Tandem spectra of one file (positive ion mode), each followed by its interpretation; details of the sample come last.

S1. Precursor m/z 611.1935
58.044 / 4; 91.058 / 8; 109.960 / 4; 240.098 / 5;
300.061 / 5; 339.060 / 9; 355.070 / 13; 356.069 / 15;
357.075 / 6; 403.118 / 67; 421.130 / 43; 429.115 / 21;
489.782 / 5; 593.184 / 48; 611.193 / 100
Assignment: Tentative composition C26H36NaO15+. Another ion of the same compound would help confirm this. Estimated probability 0.68. Observed at 1.9 min.
Peaks:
  611.193: C26H36NaO15+ precursor
  593.184: C26H34NaO14+
  429.115: C20H22NaO9+

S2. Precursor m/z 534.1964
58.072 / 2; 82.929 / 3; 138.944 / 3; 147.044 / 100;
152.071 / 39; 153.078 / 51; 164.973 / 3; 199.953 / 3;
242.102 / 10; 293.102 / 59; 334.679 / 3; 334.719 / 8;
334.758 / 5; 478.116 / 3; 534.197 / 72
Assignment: Ranked ion formulas (unconfirmed): C26H32NO11+ (67% of fragment height). Under C26H32NO11+: fragments: 293.102 C15H17O6+, 242.102 C11H16NO5+, 152.071 C8H10NO2+, 147.044 C9H7O2+. Observed at 3.2 min.

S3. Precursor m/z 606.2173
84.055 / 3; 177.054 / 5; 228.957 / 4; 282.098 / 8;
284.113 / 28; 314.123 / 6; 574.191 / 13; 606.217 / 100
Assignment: The ion is C29H36NO13+. This scan alone may not settle the call. Estimated probability 0.94. Observed at 2.0 min.
Peaks:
  606.217: C29H36NO13+ precursor
  574.191: C28H32NO12+
  314.123: C14H20NO7+
  284.113: C13H18NO6+
  282.098: C13H16NO6+
  177.054: C10H9O3+

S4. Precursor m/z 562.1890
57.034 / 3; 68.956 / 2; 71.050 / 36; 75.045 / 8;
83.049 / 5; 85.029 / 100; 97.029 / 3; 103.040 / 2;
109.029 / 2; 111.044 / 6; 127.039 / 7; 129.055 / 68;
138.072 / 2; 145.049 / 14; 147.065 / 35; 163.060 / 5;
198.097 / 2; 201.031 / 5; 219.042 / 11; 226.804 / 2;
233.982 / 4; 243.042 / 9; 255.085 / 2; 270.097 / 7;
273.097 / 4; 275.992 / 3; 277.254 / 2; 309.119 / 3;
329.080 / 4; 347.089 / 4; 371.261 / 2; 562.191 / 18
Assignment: Tentative composition C21H37ClNO14+. Estimated probability 0.58. Observed at 2.3 min.
Peaks:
  562.191: C21H37ClNO14+ precursor
  270.097: C12H16NO6+
  243.042: C11H12ClO4+
  219.042: C9H12ClO4+
  201.031: C9H10ClO3+
  163.060: C6H11O5+
  147.065: C6H11O4+
  145.049: C6H9O4+
  129.055: C6H9O3+
  127.039: C6H7O3+
  111.044: C6H7O2+
  85.029: C4H5O2+
  83.049: C5H7O+
  75.045: C3H7O2+
  71.050: C4H7O+

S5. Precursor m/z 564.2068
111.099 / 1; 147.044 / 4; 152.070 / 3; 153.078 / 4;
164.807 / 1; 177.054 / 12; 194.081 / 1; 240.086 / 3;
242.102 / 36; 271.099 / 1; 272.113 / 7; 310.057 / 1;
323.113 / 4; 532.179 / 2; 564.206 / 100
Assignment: Ranked ion formulas (unconfirmed): C27H34NO12+ (93% of fragment height). Under C27H34NO12+: fragment formulas: 532.179 C26H30NO11+, 323.113 C16H19O7+, 272.113 C12H18NO6+, 242.102 C11H16NO5+, 240.086 C11H14NO5+, 194.081 C10H12NO3+, 177.054 C10H9O3+, 152.070 C8H10NO2+, 147.044 C9H7O2+. Observed at 2.0 min.

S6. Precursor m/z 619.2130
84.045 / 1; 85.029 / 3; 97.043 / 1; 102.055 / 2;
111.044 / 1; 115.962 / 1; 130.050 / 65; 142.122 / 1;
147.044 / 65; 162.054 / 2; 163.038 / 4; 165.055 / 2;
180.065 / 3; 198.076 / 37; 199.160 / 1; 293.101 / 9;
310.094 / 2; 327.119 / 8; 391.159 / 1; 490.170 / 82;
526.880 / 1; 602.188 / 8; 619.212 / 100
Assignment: Tentative composition C29H35N2O13+. Likely class: Carboxylic acids and derivatives. Estimated probability 0.81. Observed at 2.0 min.
Peaks:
  619.212: C29H35N2O13+ precursor
  602.188: C29H32NO13+
  490.170: C24H28NO10+
  327.119: C14H19N2O7+
  293.101: C15H17O6+
  198.076: C9H12NO4+
  163.038: C9H7O3+
  147.044: C9H7O2+
  130.050: C5H8NO3+

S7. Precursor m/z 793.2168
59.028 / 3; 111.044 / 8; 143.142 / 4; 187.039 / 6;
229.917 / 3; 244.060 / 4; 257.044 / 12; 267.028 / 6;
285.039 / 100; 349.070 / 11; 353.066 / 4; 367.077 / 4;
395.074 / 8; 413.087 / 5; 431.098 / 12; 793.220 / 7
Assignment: C34H42NaO20+; most likely C34H42O20 as [M+Na]+. No structure assigned. Another ion of the same compound would help confirm this. Estimated probability 0.79. Observed at 3.5 min.
Peaks:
  793.220: C34H42NaO20+ precursor
  353.066: C19H13O7+
  285.039: C15H9O6+
  257.044: C14H9O5+
  187.039: C11H7O3+
  111.044: C6H7O2+

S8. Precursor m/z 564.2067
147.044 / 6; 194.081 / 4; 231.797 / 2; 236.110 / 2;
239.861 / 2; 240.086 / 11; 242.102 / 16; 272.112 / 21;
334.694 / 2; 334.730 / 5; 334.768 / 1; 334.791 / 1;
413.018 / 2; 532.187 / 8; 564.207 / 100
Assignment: Tentative composition C27H34NO12+. This scan alone may not settle the call. Estimated probability 0.74. Observed at 3.3 min.
Peaks:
  564.207: C27H34NO12+ precursor
  272.112: C12H18NO6+
  242.102: C11H16NO5+
  240.086: C11H14NO5+
  194.081: C10H12NO3+
  147.044: C9H7O2+

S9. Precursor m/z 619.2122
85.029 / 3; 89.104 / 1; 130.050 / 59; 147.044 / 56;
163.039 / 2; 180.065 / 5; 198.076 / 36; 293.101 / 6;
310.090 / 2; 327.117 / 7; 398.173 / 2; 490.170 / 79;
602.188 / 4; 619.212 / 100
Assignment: Tentative composition C29H35N2O13+. Likely class: Carboxylic acids and derivatives. Estimated probability 0.81. Observed at 3.3 min.
Peaks:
  619.212: C29H35N2O13+ precursor
  602.188: C29H32NO13+
  490.170: C24H28NO10+
  327.117: C26H15+
  293.101: C15H17O6+
  198.076: C9H12NO4+
  180.065: C9H10NO3+
  147.044: C9H7O2+
  130.050: C5H8NO3+

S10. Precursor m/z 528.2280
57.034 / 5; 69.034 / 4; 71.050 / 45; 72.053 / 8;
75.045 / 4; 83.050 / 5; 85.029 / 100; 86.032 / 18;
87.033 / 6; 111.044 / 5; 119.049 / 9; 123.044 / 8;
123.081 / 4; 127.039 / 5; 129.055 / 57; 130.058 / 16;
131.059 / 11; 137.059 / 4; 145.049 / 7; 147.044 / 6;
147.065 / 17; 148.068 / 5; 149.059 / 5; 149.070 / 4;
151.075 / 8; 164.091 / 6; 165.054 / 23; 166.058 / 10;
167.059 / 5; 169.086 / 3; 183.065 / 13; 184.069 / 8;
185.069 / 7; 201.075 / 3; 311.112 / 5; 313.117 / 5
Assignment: Tentative composition C21H38NO14+. Estimated probability 0.89. Observed at 1.9 min.
Peaks:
  183.065: C9H11O4+
  165.054: C9H9O3+
  164.091: C6H14NO4+
  151.075: C9H11O2+
  149.059: C9H9O2+
  147.065: C6H11O4+
  147.044: C9H7O2+
  145.049: C6H9O4+
  129.055: C6H9O3+
  127.039: C6H7O3+
  123.044: C7H7O2+
  119.049: C8H7O+
  111.044: C6H7O2+
  85.029: C4H5O2+
  83.050: C5H7O+
  71.050: C4H7O+
  57.034: C3H5O+

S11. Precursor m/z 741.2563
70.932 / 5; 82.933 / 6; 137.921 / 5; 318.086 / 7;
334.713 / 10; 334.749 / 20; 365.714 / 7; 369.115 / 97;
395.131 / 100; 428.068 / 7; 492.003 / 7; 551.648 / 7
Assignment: Ranked ion formulas (unconfirmed): C29H45N2O20+ (52% of fragment height). Observed at 2.7 min.

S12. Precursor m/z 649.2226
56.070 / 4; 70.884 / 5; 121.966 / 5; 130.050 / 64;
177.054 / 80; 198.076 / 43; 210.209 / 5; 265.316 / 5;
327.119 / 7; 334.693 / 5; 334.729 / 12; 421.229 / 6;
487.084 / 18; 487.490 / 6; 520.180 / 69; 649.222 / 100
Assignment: Ranked ion formulas (unconfirmed): C30H37N2O14+ (72% of fragment height). Mass differences fit C5H7NO3 to 520.180. By mass alone: 130.050 C5H8NO3+. Observed at 3.5 min.

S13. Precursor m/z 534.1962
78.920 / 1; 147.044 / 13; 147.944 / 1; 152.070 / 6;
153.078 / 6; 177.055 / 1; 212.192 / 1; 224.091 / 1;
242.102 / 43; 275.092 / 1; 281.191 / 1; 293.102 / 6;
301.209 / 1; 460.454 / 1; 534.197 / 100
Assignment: Ranked ion formulas (unconfirmed): C26H32NO11+ (84% of fragment height). Under C26H32NO11+: fragment formulas: 293.102 C15H17O6+, 242.102 C11H16NO5+, 152.070 C8H10NO2+, 147.044 C9H7O2+. Observed at 2.0 min.

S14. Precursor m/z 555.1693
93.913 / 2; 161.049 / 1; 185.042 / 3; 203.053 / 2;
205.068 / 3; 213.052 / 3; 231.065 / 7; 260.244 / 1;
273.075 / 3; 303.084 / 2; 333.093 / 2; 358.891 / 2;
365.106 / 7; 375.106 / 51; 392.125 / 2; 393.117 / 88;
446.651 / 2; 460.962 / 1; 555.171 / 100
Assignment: Ranked ion formulas (unconfirmed): C23H32NaO14+ (82% of fragment height). The first would be C23H32O14 as [M+Na]+. Under C23H32NaO14+: fragment formulas: 375.106 C17H20NaO8+, 365.106 C12H22NaO11+, 231.065 C13H11O4+. Mass differences fit C6H10O5 to 393.117, C6H12O6 to 375.106. Observed at 1.9 min.

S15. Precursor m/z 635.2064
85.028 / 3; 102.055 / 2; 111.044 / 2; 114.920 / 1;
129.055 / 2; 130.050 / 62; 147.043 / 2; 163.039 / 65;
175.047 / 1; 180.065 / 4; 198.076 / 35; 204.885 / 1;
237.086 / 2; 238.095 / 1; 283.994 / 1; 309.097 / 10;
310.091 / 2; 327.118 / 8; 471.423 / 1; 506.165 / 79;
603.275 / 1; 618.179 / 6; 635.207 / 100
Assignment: Ranked ion formulas (unconfirmed): C29H35N2O14+ (91% of fragment height); C24H35N4O16+ (94% of fragment height). Mass differences fit C5H7NO3 to 506.165. By mass alone: 130.050 C5H8NO3+. Observed at 1.9 min.

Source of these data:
Species: Veronicastrum virginicum
Acquired on: Orbitrap Fusion
Study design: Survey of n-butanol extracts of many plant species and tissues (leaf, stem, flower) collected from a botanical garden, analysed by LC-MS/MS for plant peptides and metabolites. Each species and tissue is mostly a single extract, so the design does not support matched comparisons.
Setting: botanical garden, adult live plants
Material: stem
Dataset: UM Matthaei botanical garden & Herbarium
